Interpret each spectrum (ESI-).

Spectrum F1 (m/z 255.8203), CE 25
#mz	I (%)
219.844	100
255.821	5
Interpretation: Reads as inorganic or metal-containing ion. This scan alone may not settle the call. Estimated probability 0.78. RT = 18.1 min

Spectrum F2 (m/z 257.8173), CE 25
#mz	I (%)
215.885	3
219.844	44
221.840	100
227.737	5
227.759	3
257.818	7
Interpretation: Reads as inorganic or metal-containing ion. Estimated probability 0.65. RT = 18.1 min

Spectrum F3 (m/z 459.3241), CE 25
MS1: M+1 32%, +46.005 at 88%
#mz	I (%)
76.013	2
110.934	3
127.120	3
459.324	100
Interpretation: Tentative composition C32H43O2-. Another ion of the same compound would help confirm this. RT = 18.1 min

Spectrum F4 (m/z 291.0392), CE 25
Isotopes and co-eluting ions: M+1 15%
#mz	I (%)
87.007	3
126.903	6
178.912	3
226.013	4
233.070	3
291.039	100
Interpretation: Reads as inorganic or metal-containing ion. This scan alone may not settle the call. Estimated probability 0.78. RT = 18.1 min

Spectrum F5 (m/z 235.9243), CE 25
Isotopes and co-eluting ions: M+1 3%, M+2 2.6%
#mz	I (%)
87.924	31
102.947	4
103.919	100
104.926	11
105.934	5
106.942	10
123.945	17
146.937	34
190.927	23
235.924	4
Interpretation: Reads as inorganic or metal-containing ion. Estimated probability 0.80. RT = 18.1 min

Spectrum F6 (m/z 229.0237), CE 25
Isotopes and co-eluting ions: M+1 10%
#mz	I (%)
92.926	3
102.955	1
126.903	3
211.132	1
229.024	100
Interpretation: Reads as inorganic or metal-containing ion. Estimated probability 0.80. RT = 18.1 min

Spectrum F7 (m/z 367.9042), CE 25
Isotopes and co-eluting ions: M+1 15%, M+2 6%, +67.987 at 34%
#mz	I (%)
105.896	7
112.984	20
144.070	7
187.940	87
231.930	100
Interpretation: Reads as inorganic or metal-containing ion. Estimated probability 0.80. RT = 18.1 min

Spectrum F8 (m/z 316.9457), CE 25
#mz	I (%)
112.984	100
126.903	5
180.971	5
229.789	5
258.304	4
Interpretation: Reads as salt cluster ion (C5HO6F6Na2-). Estimated probability 0.89. The spectrum may be mixed. RT = 18.1 min

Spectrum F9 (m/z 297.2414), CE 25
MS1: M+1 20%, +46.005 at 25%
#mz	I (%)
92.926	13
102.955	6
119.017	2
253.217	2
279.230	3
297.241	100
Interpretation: Neutral losses: H2O to 279.230. Ion formula C18H33O3-; adduct and structure open. RT = 18.1 min

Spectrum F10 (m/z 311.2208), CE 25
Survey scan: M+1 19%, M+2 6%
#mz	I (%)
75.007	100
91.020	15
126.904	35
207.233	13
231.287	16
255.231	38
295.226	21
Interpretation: Tentative composition C18H31O4-. Some main peaks are unassigned, so the spectrum may be mixed. RT = 18.1 min

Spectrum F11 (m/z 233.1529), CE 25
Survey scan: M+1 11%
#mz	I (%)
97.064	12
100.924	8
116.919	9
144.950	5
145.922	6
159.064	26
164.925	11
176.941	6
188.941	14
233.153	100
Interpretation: Reads as inorganic or metal-containing ion. This scan alone may not settle the call. Estimated probability 0.78. RT = 18.1 min

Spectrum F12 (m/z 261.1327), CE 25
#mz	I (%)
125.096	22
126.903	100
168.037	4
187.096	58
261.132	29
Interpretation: Tentative composition C12H21O6-. This spectrum alone may not be enough to confirm it. The spectrum may be mixed. RT = 18.1 min

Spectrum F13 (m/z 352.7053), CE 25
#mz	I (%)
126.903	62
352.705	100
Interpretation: Reads as inorganic or metal-containing ion. Estimated probability 0.65. RT = 18.1 min

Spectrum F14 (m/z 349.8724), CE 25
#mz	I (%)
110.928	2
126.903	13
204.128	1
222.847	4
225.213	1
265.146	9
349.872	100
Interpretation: Reads as inorganic or metal-containing ion. Estimated probability 0.80. RT = 18.1 min

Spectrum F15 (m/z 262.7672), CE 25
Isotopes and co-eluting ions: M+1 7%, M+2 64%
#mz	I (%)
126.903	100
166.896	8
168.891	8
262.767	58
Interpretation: Reads as inorganic or metal-containing ion. Estimated probability 0.80. RT = 18.1 min

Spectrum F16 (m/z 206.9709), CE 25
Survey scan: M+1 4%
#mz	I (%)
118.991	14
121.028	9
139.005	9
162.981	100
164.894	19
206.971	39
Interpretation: Reads as inorganic or metal-containing ion. This scan alone may not settle the call. Estimated probability 0.78. RT = 18.1 min

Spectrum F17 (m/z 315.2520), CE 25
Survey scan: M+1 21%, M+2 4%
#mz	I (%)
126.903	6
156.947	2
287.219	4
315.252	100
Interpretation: Tentative composition C18H35O4-. This scan alone may not settle the call. RT = 18.1 min

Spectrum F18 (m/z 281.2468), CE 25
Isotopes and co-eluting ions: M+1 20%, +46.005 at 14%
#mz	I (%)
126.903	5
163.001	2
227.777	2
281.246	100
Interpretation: Ion formula C18H33O2-; adduct and structure open. RT = 18.1 min

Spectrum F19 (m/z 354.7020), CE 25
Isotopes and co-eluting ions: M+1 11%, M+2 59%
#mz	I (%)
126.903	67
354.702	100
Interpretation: Reads as inorganic or metal-containing ion. Estimated probability 0.80. RT = 18.1 min

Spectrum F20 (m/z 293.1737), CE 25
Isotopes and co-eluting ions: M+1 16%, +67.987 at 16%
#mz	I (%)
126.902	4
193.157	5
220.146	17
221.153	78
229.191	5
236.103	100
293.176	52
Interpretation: Formula candidates: C17H25O4- (score 0.79, explains 75%). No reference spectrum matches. RT = 18.1 min

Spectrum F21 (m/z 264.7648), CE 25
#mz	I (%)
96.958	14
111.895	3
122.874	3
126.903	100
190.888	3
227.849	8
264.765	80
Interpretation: Reads as inorganic or metal-containing ion. Estimated probability 0.80. The spectrum may be mixed. RT = 18.1 min

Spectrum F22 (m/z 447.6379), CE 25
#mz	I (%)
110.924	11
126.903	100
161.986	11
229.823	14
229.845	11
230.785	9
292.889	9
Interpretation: Reads as inorganic or metal-containing ion. Estimated probability 0.65. RT = 18.2 min

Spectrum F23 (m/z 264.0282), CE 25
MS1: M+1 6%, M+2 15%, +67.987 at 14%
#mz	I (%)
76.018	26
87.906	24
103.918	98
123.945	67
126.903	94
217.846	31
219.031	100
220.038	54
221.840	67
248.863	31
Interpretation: Reads as inorganic or metal-containing ion. Estimated probability 0.80. RT = 18.2 min

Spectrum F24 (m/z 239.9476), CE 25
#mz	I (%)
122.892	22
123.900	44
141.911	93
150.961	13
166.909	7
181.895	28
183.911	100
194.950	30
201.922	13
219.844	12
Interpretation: Reads as inorganic or metal-containing ion. Estimated probability 0.80. RT = 18.2 min

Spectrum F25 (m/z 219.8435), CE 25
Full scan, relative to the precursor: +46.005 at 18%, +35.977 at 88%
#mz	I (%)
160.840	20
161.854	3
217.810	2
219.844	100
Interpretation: Reads as inorganic or metal-containing ion. This scan alone may not settle the call. Estimated probability 0.78. RT = 18.2 min

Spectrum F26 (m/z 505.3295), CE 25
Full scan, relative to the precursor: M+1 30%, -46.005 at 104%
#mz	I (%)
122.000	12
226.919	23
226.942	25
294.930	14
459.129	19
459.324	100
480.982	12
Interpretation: Neutral losses: CH2O2 to 459.324. Tentative composition C33H45O4-. Estimated probability 0.50. RT = 18.2 min

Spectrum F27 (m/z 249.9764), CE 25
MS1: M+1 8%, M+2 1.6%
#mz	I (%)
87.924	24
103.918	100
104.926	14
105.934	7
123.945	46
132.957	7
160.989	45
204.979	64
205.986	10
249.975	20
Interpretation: Reads as inorganic or metal-containing ion. Estimated probability 0.80. RT = 18.2 min

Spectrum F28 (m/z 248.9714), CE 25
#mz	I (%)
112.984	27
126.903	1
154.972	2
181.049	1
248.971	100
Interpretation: Reads as inorganic or metal-containing ion. Estimated probability 0.80. RT = 18.2 min

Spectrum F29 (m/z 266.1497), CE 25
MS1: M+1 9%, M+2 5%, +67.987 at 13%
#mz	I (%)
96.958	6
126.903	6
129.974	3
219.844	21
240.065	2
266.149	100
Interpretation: Reads as inorganic or metal-containing ion. Estimated probability 0.80. RT = 18.2 min

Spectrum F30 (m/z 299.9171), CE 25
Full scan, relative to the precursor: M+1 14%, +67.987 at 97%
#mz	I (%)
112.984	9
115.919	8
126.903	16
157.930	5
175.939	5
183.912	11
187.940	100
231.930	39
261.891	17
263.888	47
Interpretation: Reads as inorganic or metal-containing ion. Estimated probability 0.80. RT = 18.2 min

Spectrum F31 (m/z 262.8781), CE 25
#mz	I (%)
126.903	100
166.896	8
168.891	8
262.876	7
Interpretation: Reads as inorganic or metal-containing ion. Estimated probability 0.80. The spectrum may be mixed. RT = 18.2 min

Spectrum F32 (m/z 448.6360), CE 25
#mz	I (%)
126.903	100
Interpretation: Reads as inorganic or metal-containing ion. Estimated probability 0.65. RT = 18.2 min

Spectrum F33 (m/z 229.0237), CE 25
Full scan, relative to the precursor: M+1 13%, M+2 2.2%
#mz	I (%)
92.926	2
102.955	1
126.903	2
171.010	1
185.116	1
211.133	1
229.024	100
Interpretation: Reads as inorganic or metal-containing ion. Estimated probability 0.80. RT = 18.2 min

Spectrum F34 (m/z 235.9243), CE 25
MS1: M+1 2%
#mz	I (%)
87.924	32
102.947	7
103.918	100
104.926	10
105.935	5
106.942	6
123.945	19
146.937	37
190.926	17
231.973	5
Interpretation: Reads as inorganic or metal-containing ion. Estimated probability 0.80. RT = 18.2 min

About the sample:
Mass spectrometer: Thermo Q Exactive Plus Orbitrap
This injection: method: negative mode, reversed phase C18; run type: pooled QC; material: Liver; chromatography: Reversed phase; ACQUITY UPLC CSH C18 (100 x 2.1mm,1.7um)
Title: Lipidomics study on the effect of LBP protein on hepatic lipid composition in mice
